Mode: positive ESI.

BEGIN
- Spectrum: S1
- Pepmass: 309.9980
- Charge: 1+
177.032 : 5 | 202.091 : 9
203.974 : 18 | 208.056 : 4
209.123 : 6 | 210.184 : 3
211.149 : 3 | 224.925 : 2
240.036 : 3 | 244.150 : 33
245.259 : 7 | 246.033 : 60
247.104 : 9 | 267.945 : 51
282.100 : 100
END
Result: Likely inorganic or metal-containing ion. This scan alone may not settle the call. It comes off at 3313 s. Collision energy 35.

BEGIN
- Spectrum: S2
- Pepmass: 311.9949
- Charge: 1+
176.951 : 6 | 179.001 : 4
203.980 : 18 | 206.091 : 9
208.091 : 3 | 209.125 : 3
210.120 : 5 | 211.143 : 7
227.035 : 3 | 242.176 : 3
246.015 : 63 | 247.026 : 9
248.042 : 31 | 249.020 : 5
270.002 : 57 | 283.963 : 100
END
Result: Likely inorganic or metal-containing ion. This scan alone may not settle the call. It comes off at 3313 s. Collision energy 35.

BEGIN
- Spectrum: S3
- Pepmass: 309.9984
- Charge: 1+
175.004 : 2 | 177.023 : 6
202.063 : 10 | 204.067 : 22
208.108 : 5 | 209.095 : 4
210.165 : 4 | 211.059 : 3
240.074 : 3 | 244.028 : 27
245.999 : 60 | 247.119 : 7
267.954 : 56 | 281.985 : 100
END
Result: Likely inorganic or metal-containing ion. This scan alone may not settle the call. It comes off at 3315 s. Collision energy 35.

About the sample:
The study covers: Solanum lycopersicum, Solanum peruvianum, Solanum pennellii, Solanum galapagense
Instrument: LTQ-FT (Thermo Fisher Scientific)
Sample metadata: tissue: fruit; organism: Solanum pimpinellifolium; cultivar: LA1589
Project: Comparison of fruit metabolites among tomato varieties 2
